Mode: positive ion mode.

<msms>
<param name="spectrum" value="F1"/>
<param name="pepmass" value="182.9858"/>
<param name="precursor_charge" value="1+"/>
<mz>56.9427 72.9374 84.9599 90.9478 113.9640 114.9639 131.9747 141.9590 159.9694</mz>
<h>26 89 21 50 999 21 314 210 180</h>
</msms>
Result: Likely inorganic or metal-containing ion. Estimated probability 0.80. It comes off at 170 s.

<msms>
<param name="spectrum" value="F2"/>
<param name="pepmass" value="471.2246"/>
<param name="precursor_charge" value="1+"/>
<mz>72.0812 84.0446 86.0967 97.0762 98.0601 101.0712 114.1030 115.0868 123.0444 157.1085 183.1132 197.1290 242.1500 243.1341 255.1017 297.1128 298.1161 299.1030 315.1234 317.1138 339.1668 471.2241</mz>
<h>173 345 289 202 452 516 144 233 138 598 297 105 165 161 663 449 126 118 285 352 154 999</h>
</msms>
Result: Ion formula probably C24H31N4O6+. This ion alone may not settle the call. Estimated probability 0.83. It comes off at 170 s.
Peak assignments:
- m/z 72.0812 C4H10N+
- m/z 84.0446 C4H6NO+
- m/z 86.0967 C5H12N+
- m/z 97.0762 C5H9N2+
- m/z 98.0601 C5H8NO+
- m/z 101.0712 C4H9N2O+
- m/z 114.1030 C5H12N3+
- m/z 115.0868 C5H11N2O+
- m/z 123.0444 C7H7O2+
- m/z 157.1085 C6H13N4O+
- m/z 183.1132 C9H15N2O2+
- m/z 197.1290 C10H17N2O2+
- m/z 242.1500 C11H20N3O3+
- m/z 243.1341 C11H19N2O4+
- m/z 255.1017 C16H15O3+
- m/z 297.1128 C18H17O4+
- m/z 299.1030 C16H15N2O4+
- m/z 315.1234 C18H19O5+
- m/z 317.1138 C16H17N2O5+
- m/z 339.1668 C15H23N4O5+
- m/z 471.2241 precursor

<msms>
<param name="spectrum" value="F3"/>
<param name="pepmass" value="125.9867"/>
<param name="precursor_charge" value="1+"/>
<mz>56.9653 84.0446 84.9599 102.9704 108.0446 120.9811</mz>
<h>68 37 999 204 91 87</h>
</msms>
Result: Probably not a sample metabolite as such: calcium adduct ion, CaC3H4NO2+. Estimated probability 0.65. It comes off at 171 s.

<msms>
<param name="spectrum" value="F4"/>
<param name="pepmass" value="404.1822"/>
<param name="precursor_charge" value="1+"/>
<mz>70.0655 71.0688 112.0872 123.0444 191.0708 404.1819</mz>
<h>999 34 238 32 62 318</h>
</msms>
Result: Ion formula probably C20H26N3O6+. This ion alone may not settle the call. Estimated probability 0.59. It comes off at 171 s.
Peak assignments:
- m/z 70.0655 C4H8N+
- m/z 112.0872 C5H10N3+
- m/z 191.0708 C11H11O3+
- m/z 404.1819 precursor

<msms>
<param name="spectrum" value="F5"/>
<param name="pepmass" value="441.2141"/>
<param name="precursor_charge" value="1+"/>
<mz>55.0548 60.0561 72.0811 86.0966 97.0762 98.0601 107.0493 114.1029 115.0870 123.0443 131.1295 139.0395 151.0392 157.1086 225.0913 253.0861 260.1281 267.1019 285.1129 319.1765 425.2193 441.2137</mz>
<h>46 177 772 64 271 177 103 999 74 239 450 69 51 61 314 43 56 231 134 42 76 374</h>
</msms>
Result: Ion formula probably C23H29N4O5+. Estimated probability 0.59. It comes off at 172 s.
Peak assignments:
- m/z 55.0548 C4H7+
- m/z 72.0811 C4H10N+
- m/z 86.0966 C5H12N+
- m/z 97.0762 C5H9N2+
- m/z 98.0601 C5H8NO+
- m/z 107.0493 C7H7O+
- m/z 114.1029 C5H12N3+
- m/z 115.0870 C5H11N2O+
- m/z 123.0443 C7H7O2+
- m/z 131.1295 C5H15N4+
- m/z 139.0395 C7H7O3+
- m/z 151.0392 C8H7O3+
- m/z 157.1086 C6H13N4O+
- m/z 225.0913 C15H13O2+
- m/z 253.0861 C16H13O3+
- m/z 260.1281 C15H18NO3+
- m/z 267.1019 C17H15O3+
- m/z 285.1129 C17H17O4+
- m/z 319.1765 C16H23N4O3+
- m/z 441.2137 precursor

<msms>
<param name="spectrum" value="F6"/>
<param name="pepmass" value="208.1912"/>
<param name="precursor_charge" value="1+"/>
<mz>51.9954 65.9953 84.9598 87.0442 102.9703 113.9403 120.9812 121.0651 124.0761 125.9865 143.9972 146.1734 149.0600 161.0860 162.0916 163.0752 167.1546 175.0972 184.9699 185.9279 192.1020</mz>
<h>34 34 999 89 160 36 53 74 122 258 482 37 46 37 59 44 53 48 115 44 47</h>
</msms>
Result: Ion formula probably C10H26NO3+. This ion alone may not settle the call. Much of the strong signal is not assigned to this ion. It comes off at 172 s.

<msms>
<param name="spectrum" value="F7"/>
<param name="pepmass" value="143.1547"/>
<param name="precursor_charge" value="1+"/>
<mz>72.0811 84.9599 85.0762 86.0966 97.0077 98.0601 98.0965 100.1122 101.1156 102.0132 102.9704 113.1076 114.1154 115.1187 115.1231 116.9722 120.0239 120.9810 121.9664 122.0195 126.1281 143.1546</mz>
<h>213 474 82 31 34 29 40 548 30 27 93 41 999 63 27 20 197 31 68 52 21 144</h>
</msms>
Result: Likely formula C8H18N2 ([M+H]+, ion C8H19N2+). Estimated probability 0.74. It comes off at 172 s.
Peak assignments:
- m/z 72.0811 C4H10N+ (loss of C4H9N)
- m/z 85.0762 C4H9N2+ (loss of C4H10)
- m/z 100.1122 C6H14N+ (loss of C2H5N)
- m/z 113.1076 C6H13N2+ (loss of C2H6)
- m/z 143.1546 precursor

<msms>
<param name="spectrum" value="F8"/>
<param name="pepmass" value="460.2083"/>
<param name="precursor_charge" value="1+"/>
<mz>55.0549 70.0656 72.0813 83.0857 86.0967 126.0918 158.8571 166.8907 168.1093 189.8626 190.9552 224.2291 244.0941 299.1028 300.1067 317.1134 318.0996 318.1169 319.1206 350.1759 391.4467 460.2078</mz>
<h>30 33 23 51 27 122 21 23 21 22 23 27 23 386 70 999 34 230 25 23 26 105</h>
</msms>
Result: Ion formula probably C23H30N3O7+. Estimated probability 0.73. It comes off at 173 s.
Peak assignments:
- m/z 83.0857 C6H11+
- m/z 126.0918 C7H12NO+
- m/z 299.1028 C16H15N2O4+
- m/z 317.1134 C16H17N2O5+
- m/z 460.2078 precursor

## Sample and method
Organism or sample type: Homo sapiens
Instrument: Q Exactive
Preparation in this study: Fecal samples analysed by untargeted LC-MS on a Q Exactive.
Sample: material: feces; clinical group: inflammatory bowel disease
Title: IBD Stool Samples Metabolomics
Tags: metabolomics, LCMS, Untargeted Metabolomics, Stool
